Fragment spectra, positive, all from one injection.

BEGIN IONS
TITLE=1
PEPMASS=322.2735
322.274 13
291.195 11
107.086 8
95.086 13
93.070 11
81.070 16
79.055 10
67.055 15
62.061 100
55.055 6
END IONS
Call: Tentatively the lipid NAE 18:3 (C20H35NO2, [M+H]+). Energy setting: 27.5.
Peak formulas, by exact mass: 55.055: C4H7+; 62.061: C2H8NO+; 67.055: C5H7+; 79.055: C6H7+; 81.070: C6H9+; 93.070: C7H9+; 95.086: C7H11+; 107.086: C8H11+; 322.274: C20H36NO2+ (precursor)

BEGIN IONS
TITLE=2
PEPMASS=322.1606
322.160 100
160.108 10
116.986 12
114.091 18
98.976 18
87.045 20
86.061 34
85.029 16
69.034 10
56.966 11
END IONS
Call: Mass differences fit C6H10O5 to 160.108. Small ions: 160.108 C6H14N3O2+, 114.091 C6H12NO+, 87.045 C4H7O2+, 86.061 C4H8NO+, 85.029 C4H5O2+. Formula: undetermined. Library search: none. Energy setting: 27.5.

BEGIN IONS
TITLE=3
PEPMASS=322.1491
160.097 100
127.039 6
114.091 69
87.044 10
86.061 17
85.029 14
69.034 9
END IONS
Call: Mass differences fit C6H10O5 to 160.097. Ranked ion formulas (unconfirmed): C13H24NO8+ (76% of fragment height). Assuming C13H24NO8+: peaks explained: 160.097 C7H14NO3+, 127.039 C6H7O3+, 87.044 C4H7O2+, 85.029 C4H5O2+, 69.034 C4H5O+. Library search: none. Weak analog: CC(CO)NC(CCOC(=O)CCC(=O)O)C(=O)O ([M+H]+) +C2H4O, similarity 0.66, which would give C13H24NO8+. Energy setting: 27.5.

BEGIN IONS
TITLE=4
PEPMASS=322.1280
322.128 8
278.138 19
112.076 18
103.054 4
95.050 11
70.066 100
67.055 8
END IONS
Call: Ion C16H20NO6+, likely [M+H]+ of C16H19NO6; structure open. Energy setting: 27.5.
Peak formulas, by exact mass: 67.055: C5H7+; 70.066: C4H8N+; 95.050: C6H7O+; 103.054: C8H7+; 112.076: C6H10NO+; 278.138: C15H20NO4+ loss of CO2; 322.128: C16H20NO6+ (precursor)

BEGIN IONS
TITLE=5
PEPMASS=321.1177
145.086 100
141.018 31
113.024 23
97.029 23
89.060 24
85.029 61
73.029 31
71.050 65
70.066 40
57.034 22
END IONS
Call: Mass differences fit C6H8O6 to 145.086. Small ions: 145.086 C7H13O3+, 141.018 C6H5O4+, 113.024 C5H5O3+, 97.029 C5H5O2+, 89.060 C4H9O2+, 85.029 C4H5O2+. Possible markers: 89.060 (polyethylene glycol unit). Formula: undetermined. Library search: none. Energy setting: 27.5.

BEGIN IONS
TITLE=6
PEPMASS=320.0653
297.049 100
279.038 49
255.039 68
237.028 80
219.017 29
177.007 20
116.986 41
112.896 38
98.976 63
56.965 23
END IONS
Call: Reads as calcium adduct ion (CaC10H18NO8+). Energy setting: 27.5.

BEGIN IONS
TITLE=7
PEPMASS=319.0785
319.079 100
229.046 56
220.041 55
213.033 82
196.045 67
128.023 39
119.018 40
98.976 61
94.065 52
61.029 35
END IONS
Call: Small ions: 94.065 C6H8N+. Formula: undetermined. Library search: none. Energy setting: 27.5.

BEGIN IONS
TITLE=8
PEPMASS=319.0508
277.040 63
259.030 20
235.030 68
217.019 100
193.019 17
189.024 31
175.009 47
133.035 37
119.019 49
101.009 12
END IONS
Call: Mass differences fit C2H2O to 277.040, C2H4O2 to 259.030. Formula: undetermined. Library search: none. Energy setting: 27.5.

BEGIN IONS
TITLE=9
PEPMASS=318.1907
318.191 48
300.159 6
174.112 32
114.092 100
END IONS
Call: Best ion formula, uncertain: C15H28NO6+. Energy setting: 27.5.
Peak formulas, by exact mass: 114.092: C6H12NO+; 174.112: C8H16NO3+ loss of C7H12O3; 318.191: C15H28NO6+ (precursor)
Possible structures for C15H27NO6 [M+H]+ (probability): 1-[2-[bis[2-(2-oxopropoxy)ethyl]amino]ethoxy]propan-2-one, CC(=O)COCCN(CCOCC(C)=O)CCOCC(C)=O 20%; 2-[bis(2-acetyloxyethyl)amino]ethyl 2,2-dimethylpropanoate, CC(=O)OCCN(CCOC(C)=O)CCOC(=O)C(C)(C)C 7%; CCNC1COC(OC2C(C=O)CC(C)OC2O)CC1OC 6%; something else 67%

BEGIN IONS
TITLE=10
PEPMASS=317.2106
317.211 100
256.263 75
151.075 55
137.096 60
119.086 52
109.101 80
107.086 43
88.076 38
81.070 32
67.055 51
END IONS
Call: Small ions: 137.096 C9H13O+, 119.086 C9H11+, 109.101 C8H13+, 107.086 C8H11+, 88.076 C4H10NO+, 81.070 C6H9+. Formula: undetermined. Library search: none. Energy setting: 27.5.

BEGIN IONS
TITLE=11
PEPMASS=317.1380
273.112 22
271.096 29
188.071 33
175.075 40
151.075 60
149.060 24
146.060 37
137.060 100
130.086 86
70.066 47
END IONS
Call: Mass differences fit C2H6O to 271.096. Small ions: 146.060 C9H8NO+, 130.086 C6H12NO2+. Formula: undetermined. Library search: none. Energy setting: 27.5.

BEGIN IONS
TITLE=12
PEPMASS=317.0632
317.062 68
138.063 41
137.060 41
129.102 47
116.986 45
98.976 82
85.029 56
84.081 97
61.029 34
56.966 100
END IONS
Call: Small ions: 129.102 C6H13N2O+, 85.029 C4H5O2+, 84.081 C5H10N+. Possible markers: 84.081 (lysine or pipecolate immonium). Formula: undetermined. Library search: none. Energy setting: 27.5.

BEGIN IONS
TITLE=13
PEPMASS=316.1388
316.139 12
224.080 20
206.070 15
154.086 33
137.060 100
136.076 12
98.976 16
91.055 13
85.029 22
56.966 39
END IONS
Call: Mass differences fit C6H10O5 to 154.086, C6H12O6 to 136.076. Small ions: 154.086 C8H12NO2+, 136.076 C8H10NO+, 91.055 C7H7+, 85.029 C4H5O2+. Formula: undetermined. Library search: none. Energy setting: 27.5.

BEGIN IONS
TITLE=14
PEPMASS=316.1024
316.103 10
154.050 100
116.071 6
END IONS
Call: Ion C13H18NO8+, likely [M+H]+ of C13H17NO8; structure open. Energy setting: 27.5.
Peak formulas, by exact mass: 116.071: C5H10NO2+; 154.050: C7H8NO3+ loss of C6H10O5; 316.103: C13H18NO8+ (precursor)

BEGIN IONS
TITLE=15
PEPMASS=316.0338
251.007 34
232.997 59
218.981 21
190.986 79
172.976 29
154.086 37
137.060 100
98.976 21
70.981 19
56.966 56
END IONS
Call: Reads as calcium adduct ion (CaC10H14NO8+). Energy setting: 27.5.

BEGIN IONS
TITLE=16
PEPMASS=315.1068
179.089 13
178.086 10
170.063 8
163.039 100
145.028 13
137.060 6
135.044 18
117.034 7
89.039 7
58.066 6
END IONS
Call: [M+H]+ of C14H18O8; a weak lead is O=C(C=Cc1ccc(O)c(O)c1)OCC(O)C(O)C(O)CO or something close to it. Class: Cinnamic acids and derivatives. Energy setting: 27.5.
Peak formulas, by exact mass: 89.039: C7H5+; 117.034: C8H5O+ loss of C6H14O7; 135.044: C8H7O2+ loss of C6H12O6; 137.060: C8H9O2+ loss of C6H10O6; 145.028: C9H5O2+ loss of C5H14O6; 163.039: C9H7O3+ loss of C5H12O5
Possible structures for C14H18O8 [M+H]+ (probability): O=C(C=Cc1ccc(O)c(O)c1)OCC(O)C(O)C(O)CO 39%; something else 61%

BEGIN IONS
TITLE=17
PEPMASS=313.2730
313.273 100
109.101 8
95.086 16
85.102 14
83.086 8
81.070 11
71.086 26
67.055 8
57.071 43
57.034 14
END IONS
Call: Likely the lipid MG 16:0 (C19H38O4, [M+H-H2O]+). Energy setting: 27.5.
Peak formulas, by exact mass: 57.034: C3H5O+; 57.071: C4H9+; 67.055: C5H7+; 71.086: C5H11+; 81.070: C6H9+; 83.086: C6H11+; 85.102: C6H13+; 95.086: C7H11+; 109.101: C8H13+; 313.273: C19H37O3+ (precursor)

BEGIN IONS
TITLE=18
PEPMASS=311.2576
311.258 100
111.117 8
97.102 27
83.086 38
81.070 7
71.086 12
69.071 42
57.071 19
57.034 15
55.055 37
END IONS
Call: Tentatively the lipid MG 16:1 (C19H36O4, [M+H-H2O]+). Energy setting: 27.5.
Peak formulas, by exact mass: 55.055: C4H7+; 57.034: C3H5O+; 57.071: C4H9+; 69.071: C5H9+; 71.086: C5H11+; 81.070: C6H9+; 83.086: C6H11+; 97.102: C7H13+; 111.117: C8H15+; 311.258: C19H35O3+ (precursor)

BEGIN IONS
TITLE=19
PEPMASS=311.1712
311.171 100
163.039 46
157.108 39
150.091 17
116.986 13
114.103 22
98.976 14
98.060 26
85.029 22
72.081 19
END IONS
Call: Ranked ion formulas (unconfirmed): C14H23N4O4+ (69% of fragment height). If right, neutral C14H22N4O4, [M+H]+. Assuming C14H23N4O4+: main product ions: 163.039 C9H7O3+, 157.108 C6H13N4O+, 150.091 C9H12NO+, 114.103 C5H12N3+, 98.060 C5H8NO+, 85.029 C4H5O2+, 72.081 C4H10N+. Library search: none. Energy setting: 27.5.

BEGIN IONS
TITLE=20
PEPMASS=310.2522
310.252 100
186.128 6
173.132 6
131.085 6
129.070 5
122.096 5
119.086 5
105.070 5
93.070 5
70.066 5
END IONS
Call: Best ion formula, uncertain: C22H32N+. Energy setting: 27.5.
Peak formulas, by exact mass: 70.066: C4H8N+; 93.070: C7H9+; 105.070: C8H9+; 119.086: C9H11+ loss of C13H21N; 122.096: C8H12N+ loss of C14H20; 129.070: C10H9+ loss of C12H23N; 131.085: C10H11+ loss of C12H21N; 173.132: C13H17+ loss of C9H15N; 186.128: C13H16N+ loss of C9H16; 310.252: C22H32N+ (precursor)

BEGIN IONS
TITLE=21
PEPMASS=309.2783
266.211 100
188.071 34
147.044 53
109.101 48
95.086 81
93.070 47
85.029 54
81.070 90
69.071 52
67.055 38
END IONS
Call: The ion is C20H37O2+. Energy setting: 27.5.
Peak formulas, by exact mass: 67.055: C5H7+; 69.071: C5H9+; 81.070: C6H9+; 85.029: C4H5O2+; 93.070: C7H9+; 95.086: C7H11+; 109.101: C8H13+

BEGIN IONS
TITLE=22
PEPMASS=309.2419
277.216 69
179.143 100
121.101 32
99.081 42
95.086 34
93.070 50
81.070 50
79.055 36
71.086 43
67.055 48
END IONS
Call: Tentatively the lipid FA 18:3;O methyl ester (C19H32O3, [M+H]+). Energy setting: 27.5.
Peak formulas, by exact mass: 67.055: C5H7+; 71.086: C5H11+; 79.055: C6H7+; 81.070: C6H9+; 93.070: C7H9+; 95.086: C7H11+; 99.081: C6H11O+; 121.101: C9H13+ loss of C10H20O3; 179.143: C12H19O+ loss of C7H14O2; 277.216: C18H29O2+ loss of CH4O

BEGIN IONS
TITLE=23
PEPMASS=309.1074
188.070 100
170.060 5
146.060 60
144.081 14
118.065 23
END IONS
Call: Ranked ion formulas (unconfirmed): C14H17N2O6+ (92% of fragment height). If right, neutral C14H16N2O6, [M+H]+. Assuming C14H17N2O6+: peaks explained: 188.070 C11H10NO2+, 170.060 C11H8NO+, 146.060 C9H8NO+, 144.081 C10H10N+, 118.065 C8H8N+. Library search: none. Energy setting: 27.5.

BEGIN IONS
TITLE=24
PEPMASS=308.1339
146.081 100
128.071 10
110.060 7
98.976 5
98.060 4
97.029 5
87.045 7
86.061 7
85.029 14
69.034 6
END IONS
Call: Best ion formula, uncertain: C12H22NO8+. Energy setting: 27.5.
Peak formulas, by exact mass: 69.034: C4H5O+; 85.029: C4H5O2+; 86.061: C4H8NO+; 87.045: C4H7O2+; 97.029: C5H5O2+; 98.060: C5H8NO+; 110.060: C6H8NO+ loss of C6H14O7; 128.071: C6H10NO2+ loss of C6H12O6; 146.081: C6H12NO3+ loss of C6H10O5

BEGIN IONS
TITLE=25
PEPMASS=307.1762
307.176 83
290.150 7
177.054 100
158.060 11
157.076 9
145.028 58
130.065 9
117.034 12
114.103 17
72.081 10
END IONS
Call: [M+H]+ of C15H22N4O3, probably Feruloyl agmatine, COc1cc(C=CC(=O)NCCCCNC(=N)N)ccc1O. Class: Cinnamic acids and derivatives. Energy setting: 27.5.
Peak formulas, by exact mass: 72.081: C4H10N+; 114.103: C5H12N3+ loss of C10H11NO3; 117.034: C8H5O+ loss of C7H18N4O2; 130.065: C9H8N+ loss of C6H15N3O3; 145.028: C9H5O2+ loss of C6H18N4O; 157.076: C10H9N2+ loss of C5H14N2O3; 158.060: C10H8NO+ loss of C5H15N3O2; 177.054: C10H9O3+ feruloyl acylium; 290.150: C15H20N3O3+ loss of NH3; 307.176: C15H23N4O3+ (precursor)
Possible structures for C15H22N4O3 [M+H]+ (probability): Feruloyl agmatine, COc1cc(C=CC(=O)NCCCCNC(=N)N)ccc1O 76%; something else 24%

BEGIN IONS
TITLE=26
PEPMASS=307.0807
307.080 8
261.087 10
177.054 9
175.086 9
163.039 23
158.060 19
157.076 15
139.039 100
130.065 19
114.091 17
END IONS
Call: [M+H]+ of C15H14O7, probably Epigallocatechin, Oc1cc(O)c2c(c1)OC(c1cc(O)c(O)c(O)c1)C(O)C2. Class: Flavonoids. Energy setting: 27.5.
Peak formulas, by exact mass: 139.039: C7H7O3+ loss of C8H8O4; 163.039: C9H7O3+ loss of C6H8O4; 177.054: C10H9O3+ loss of C5H6O4; 307.080: C15H15O7+ (precursor)
Possible structures for C15H14O7 [M+H]+ (probability): Epigallocatechin, Oc1cc(O)c2c(c1)OC(c1cc(O)c(O)c(O)c1)C(O)C2 81%; something else 19%

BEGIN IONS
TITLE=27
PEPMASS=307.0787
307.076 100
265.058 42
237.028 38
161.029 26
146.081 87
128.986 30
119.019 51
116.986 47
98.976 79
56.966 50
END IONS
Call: Reads as calcium adduct ion (CaC7H20N2O7Na+). Energy setting: 27.5.

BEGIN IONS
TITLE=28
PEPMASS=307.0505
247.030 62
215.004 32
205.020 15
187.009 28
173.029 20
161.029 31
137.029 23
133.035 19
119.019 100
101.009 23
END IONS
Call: Mass differences fit C2H4O2 to 247.030. Formula: undetermined. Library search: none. Energy setting: 27.5.

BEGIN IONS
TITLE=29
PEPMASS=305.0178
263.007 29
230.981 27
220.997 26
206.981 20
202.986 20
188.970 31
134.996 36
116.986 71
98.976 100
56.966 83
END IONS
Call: Reads as calcium adduct ion (CaC9H13O9+). Energy setting: 27.5.

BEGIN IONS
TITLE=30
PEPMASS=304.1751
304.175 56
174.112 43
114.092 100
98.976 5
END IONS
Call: Best ion formula, uncertain: C14H26NO6+. Class: Carboxylic acids and derivatives. Energy setting: 27.5.
Peak formulas, by exact mass: 114.092: C6H12NO+ loss of C8H14O5; 174.112: C8H16NO3+ loss of C6H10O3; 304.175: C14H26NO6+ (precursor)

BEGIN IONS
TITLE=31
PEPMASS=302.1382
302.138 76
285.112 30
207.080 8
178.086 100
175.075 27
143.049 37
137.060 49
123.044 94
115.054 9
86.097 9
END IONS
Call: [M+H]+ of C17H19NO4; a weak lead is 6-O-Methylnorlaudanosoline, COc1cc2c(cc1O)C(Cc1ccc(O)c(O)c1)NCC2 or something close to it. Class: Isoquinolines and derivatives. Energy setting: 27.5.
Peak formulas, by exact mass: 86.097: C5H12N+; 115.054: C9H7+ loss of C8H13NO4; 123.044: C7H7O2+ loss of C10H13NO2; 137.060: C8H9O2+ loss of C9H11NO2; 143.049: C10H7O+ loss of C7H13NO3; 175.075: C11H11O2+ loss of C6H9NO2; 178.086: C10H12NO2+ loss of C7H8O2; 207.080: C15H11O+ loss of C2H9NO3; 285.112: C17H17O4+ loss of NH3; 302.138: C17H20NO4+ (precursor)
Possible structures for C17H19NO4 [M+H]+ (probability): COc1cc2c(cc1O)CCNC2Cc1ccc(O)c(O)c1 15%; 6-O-Methylnorlaudanosoline, COc1cc2c(cc1O)C(Cc1ccc(O)c(O)c1)NCC2 9%; something else 76%

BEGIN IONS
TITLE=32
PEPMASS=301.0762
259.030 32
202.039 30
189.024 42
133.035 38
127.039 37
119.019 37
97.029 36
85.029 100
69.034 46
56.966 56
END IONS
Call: Reads as calcium adduct ion (CaC10H19N3O3S+). Energy setting: 27.5.

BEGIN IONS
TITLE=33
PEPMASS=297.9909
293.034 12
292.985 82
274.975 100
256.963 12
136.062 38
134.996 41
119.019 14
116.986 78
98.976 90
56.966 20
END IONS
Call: Reads as calcium adduct ion (CaC15H7O3Na+). Energy setting: 27.5.

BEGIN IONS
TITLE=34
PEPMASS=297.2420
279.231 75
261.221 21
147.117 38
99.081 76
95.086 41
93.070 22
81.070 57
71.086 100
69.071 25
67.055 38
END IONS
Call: Tentatively the lipid FA 18:2;O (C18H32O3, [M+H]+). Energy setting: 27.5.
Peak formulas, by exact mass: 67.055: C5H7+; 69.071: C5H9+; 71.086: C5H11+; 81.070: C6H9+; 93.070: C7H9+; 95.086: C7H11+; 99.081: C6H11O+ loss of C12H22O2; 147.117: C11H15+ loss of C7H18O3; 261.221: C18H29O+ loss of 2 H2O; 279.231: C18H31O2+ loss of H2O

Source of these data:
Source given for the study: Ziziphus jujuba
Acquired on: Q Exactive
Title: Reference metabolome of Ziziphus jujuba, several tissues, redundant spectra removed
